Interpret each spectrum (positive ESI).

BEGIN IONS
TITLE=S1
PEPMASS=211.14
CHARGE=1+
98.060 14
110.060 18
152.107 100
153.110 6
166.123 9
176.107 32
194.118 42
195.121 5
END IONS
Not annotated. tR 1.1 min.

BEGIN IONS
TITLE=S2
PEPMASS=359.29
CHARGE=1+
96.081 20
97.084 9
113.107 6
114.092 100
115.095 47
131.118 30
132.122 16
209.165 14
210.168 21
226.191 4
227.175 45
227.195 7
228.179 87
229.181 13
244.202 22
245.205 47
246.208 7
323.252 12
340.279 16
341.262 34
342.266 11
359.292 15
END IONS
Fragments with one fitting formula: 114.092 C6H12NO+, 113.107 C6H13N2+, 96.081 C6H10N+. tR 1.1 min.

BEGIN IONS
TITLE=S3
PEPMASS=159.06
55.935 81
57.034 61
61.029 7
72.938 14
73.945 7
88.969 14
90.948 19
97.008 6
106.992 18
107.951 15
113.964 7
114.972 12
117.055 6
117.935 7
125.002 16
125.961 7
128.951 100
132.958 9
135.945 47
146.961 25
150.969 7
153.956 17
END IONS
Fragments with one fitting formula: 57.034 C3H5O+. tR 1.2 min.

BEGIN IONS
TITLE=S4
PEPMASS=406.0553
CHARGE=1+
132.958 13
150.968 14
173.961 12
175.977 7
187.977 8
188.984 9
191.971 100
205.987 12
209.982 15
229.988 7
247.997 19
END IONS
Likely inorganic or metal-containing ion. Estimated probability 0.80. tR 1.2 min.

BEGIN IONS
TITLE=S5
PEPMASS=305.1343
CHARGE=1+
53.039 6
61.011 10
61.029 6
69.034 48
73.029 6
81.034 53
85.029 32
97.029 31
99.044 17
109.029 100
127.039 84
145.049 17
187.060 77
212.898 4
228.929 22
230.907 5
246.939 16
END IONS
Fragments with one fitting formula: 127.039 C6H7O3+, 109.029 C6H5O2+, 99.044 C5H7O2+, 97.029 C5H5O2+, 85.029 C4H5O2+, 81.034 C5H5O+, 73.029 C3H5O2+, 69.034 C4H5O+, 61.029 C2H5O2+, 53.039 C4H5+. tR 1.3 min.

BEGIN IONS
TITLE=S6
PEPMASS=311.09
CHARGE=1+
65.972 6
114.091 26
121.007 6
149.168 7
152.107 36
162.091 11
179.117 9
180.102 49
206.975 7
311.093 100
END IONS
Fragments with one fitting formula: 152.107 C9H14NO+. tR 1.3 min.

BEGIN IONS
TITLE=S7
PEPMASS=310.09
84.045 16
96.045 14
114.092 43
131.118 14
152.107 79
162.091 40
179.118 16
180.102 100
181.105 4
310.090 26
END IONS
Fragments with one fitting formula: 131.118 C6H15N2O+, 114.092 C6H12NO+, 96.045 C5H6NO+, 84.045 C4H6NO+. Often a marker: 84.045 (glutamate or glutamine fragment); isomers are possible. tR 1.3 min.

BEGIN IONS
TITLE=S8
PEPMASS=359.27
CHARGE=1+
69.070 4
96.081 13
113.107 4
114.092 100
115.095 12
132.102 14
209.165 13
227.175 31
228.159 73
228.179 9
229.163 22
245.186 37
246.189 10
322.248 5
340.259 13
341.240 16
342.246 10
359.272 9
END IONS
Fragments with one fitting formula: 114.092 C6H12NO+, 96.081 C6H10N+. tR 1.4 min.

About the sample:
Source: Euphorbiaceae
MS platform: Q-Exactive Plus
Preparation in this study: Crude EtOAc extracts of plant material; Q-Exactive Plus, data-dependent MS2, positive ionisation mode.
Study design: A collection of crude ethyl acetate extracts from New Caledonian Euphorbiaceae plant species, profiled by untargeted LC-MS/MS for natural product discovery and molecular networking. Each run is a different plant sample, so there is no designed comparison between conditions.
Setting: New Caledonia
Method: Q-Exactive Plus, ddMS2, positive mode
Extract: ethyl acetate
Material: plant crude extract
Dataset: New Caledonian Euphorbiaceae part1
